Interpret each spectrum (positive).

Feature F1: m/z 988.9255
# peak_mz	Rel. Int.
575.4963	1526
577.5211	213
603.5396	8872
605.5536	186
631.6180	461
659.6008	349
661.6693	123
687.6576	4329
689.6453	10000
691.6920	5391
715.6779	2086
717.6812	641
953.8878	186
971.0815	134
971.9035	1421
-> Ion formula C63H122NO6+; adduct and structure open. A better scan would help confirm this. Observed at 30.9 min.

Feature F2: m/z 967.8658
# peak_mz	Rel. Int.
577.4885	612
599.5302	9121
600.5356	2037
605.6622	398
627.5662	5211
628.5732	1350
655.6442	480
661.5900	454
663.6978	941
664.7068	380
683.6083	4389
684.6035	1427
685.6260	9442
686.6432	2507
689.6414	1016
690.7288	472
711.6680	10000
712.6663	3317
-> Ion formula probably C61H116NaO6+. Another ion of the same compound would help confirm this. Observed at 30.9 min.

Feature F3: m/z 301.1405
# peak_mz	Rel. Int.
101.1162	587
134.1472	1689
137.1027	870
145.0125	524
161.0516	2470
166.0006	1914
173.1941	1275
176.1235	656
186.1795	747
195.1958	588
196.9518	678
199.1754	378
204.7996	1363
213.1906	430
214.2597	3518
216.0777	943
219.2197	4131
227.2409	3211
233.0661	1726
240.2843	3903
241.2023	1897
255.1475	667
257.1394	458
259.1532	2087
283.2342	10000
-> Ion formula probably C16H22NaO4+. A better scan would help confirm this. Observed at 30.3 min.

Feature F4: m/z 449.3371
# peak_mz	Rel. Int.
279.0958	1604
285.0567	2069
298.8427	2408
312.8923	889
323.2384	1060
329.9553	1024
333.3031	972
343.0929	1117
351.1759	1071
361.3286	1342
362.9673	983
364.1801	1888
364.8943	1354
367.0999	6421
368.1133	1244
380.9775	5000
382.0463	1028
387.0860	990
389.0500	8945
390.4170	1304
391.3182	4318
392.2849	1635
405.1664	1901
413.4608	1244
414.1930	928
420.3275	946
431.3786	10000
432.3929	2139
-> Ion formula probably C26H45N2O4+. A better scan would help confirm this. Some main peaks are unassigned, so the spectrum may be mixed. Observed at 31.7 min.

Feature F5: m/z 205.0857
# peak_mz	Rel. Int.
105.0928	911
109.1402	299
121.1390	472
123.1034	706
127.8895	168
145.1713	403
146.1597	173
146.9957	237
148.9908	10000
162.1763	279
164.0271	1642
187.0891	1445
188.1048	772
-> Ion formula probably C12H13O3+. A better scan would help confirm this. Some main peaks are unassigned, so the spectrum may be mixed. Observed at 31.0 min.

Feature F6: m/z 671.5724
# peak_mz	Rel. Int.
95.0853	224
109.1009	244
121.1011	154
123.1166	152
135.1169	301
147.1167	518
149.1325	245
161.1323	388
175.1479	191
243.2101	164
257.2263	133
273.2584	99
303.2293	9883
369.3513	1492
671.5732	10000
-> A weak lead: CE 18:2, C45H76O2, [M+Na]+. (p = 0.58). Observed at 30.1 min.
Assigned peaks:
- m/z 147.1167 C11H15+
- m/z 303.2293 C18H32NaO2+
- m/z 369.3513 C27H45+
- m/z 671.5732 C45H76NaO2+ (precursor)

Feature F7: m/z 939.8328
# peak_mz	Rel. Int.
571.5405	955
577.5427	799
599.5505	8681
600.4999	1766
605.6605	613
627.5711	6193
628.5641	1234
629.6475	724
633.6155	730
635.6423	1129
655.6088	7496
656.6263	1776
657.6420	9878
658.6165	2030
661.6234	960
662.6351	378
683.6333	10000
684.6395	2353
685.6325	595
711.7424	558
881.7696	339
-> Ion formula probably C61H111O6+. A better scan would help confirm this. Observed at 30.0 min.

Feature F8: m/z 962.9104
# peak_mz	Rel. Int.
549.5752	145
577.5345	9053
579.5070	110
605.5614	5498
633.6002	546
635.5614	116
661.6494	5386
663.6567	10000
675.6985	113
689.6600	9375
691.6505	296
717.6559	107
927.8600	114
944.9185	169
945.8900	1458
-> Ion formula probably C61H120NO6+. Observed at 30.8 min.

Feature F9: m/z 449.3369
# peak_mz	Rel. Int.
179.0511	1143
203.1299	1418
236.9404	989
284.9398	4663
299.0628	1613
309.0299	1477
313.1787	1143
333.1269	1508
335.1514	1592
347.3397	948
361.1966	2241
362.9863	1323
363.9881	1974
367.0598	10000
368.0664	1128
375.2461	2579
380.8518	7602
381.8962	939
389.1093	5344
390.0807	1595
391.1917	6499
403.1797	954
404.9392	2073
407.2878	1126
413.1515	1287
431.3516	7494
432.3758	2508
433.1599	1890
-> Ion formula probably C26H45N2O4+. A better scan would help confirm this. Some main peaks are unassigned, so the spectrum may be mixed. Observed at 32.7 min.

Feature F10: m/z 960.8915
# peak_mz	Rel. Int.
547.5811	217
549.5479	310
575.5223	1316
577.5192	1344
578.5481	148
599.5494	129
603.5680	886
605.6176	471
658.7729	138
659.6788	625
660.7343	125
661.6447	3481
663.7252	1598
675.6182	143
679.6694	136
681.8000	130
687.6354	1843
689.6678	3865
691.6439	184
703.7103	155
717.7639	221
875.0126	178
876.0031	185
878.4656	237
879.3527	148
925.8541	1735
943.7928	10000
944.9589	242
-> Ion formula probably C61H118NO6+. Observed at 30.3 min.

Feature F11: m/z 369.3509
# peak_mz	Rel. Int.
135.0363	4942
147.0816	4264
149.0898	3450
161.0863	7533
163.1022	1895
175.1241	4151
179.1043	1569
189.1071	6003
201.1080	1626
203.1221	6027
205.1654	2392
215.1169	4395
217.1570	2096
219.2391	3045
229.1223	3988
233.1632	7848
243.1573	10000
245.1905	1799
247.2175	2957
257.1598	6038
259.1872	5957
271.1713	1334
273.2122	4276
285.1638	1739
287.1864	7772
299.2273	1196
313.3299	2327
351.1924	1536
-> Ion formula C27H45+; adduct and structure open. A better scan would help confirm this. Some main peaks are unassigned, so the spectrum may be mixed. Observed at 31.0 min.

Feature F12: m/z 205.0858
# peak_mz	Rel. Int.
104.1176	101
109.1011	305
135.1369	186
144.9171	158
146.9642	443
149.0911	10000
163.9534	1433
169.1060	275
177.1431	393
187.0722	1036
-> Ion formula C12H13O3+; adduct and structure open. A better scan would help confirm this. Some main peaks are unassigned, so the spectrum may be mixed. Observed at 32.3 min.

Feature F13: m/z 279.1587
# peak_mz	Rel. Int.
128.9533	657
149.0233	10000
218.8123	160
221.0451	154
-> Likely formula C16H22O4 ([M+H]+, ion C16H23O4+). Class: Benzene and substituted derivatives. (p = 0.77). Observed at 31.3 min.
Assigned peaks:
- m/z 149.0233 C8H5O3+ loss of C8H18O
Structure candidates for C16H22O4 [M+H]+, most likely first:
- Dibutyl phthalate, CCCCOC(=O)c1ccccc1C(=O)OCCCC 0.27
- Diisobutyl phthalate, CC(C)COC(=O)c1ccccc1C(=O)OCC(C)C 0.09
- Octyl hydrogen phthalate, CCCCCCCCOC(=O)c1ccccc1C(=O)O 0.06
- other 0.58

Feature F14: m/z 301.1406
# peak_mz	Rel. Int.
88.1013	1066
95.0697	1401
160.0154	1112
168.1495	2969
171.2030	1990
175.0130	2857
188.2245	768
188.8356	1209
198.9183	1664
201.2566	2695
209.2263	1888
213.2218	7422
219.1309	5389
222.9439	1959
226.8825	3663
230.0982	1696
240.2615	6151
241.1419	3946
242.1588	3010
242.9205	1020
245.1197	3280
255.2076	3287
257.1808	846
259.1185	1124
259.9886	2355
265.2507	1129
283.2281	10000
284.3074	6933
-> Ion formula probably C16H22NaO4+. Observed at 30.8 min.

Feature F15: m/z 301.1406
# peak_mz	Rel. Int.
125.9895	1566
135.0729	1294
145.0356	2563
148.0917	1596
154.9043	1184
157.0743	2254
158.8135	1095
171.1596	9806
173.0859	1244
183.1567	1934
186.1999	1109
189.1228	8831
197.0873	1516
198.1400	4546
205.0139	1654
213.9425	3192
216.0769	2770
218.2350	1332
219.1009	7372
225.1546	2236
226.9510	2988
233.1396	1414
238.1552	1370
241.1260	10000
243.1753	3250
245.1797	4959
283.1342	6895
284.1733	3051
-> Ion formula probably C16H22NaO4+. Observed at 32.7 min.

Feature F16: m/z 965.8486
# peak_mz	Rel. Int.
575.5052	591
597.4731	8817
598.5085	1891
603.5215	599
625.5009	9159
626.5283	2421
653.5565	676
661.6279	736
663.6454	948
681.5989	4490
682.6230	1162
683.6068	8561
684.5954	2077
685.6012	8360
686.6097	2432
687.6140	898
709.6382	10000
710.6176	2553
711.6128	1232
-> Ion formula probably C63H113O6+. A better scan would help confirm this. Observed at 30.1 min.

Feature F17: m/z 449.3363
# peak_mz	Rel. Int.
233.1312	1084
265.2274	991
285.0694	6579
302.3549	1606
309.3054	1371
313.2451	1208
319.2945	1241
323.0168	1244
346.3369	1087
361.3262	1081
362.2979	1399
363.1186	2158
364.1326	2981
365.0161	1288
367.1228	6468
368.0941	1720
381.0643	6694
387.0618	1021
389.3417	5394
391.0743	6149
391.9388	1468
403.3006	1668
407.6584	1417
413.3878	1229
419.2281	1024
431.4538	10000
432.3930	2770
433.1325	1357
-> Ion formula probably C26H45N2O4+. A better scan would help confirm this. Some main peaks are unassigned, so the spectrum may be mixed. Observed at 29.9 min.

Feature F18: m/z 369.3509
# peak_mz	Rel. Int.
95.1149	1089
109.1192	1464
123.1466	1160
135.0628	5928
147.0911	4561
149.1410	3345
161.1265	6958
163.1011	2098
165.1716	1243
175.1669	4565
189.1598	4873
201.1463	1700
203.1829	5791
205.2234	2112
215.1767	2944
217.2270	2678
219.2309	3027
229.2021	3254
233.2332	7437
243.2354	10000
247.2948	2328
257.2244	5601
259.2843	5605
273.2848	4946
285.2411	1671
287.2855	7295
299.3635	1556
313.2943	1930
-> Ion formula probably C27H45+. A better scan would help confirm this. Some main peaks are unassigned, so the spectrum may be mixed. Observed at 30.5 min.

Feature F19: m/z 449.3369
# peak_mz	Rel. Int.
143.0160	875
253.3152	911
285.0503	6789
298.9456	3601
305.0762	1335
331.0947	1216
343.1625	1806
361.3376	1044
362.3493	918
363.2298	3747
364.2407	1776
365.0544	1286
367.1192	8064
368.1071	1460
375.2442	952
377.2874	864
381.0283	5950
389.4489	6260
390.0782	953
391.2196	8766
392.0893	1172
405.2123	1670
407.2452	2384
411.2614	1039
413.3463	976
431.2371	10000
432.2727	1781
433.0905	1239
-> Ion formula probably C26H45N2O4+. A better scan would help confirm this. Some main peaks are unassigned, so the spectrum may be mixed. Observed at 31.0 min.

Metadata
Source: Homo sapiens
Mass spectrometer: LTQ Velos ETD
Study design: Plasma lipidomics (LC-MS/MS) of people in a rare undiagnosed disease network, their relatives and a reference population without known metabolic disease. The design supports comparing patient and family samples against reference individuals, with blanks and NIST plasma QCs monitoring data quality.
Sample: clinical group: undiagnosed disease network participant (proband or relative); material: blood plasma; method: LC-MS/MS lipidomics positive mode
Data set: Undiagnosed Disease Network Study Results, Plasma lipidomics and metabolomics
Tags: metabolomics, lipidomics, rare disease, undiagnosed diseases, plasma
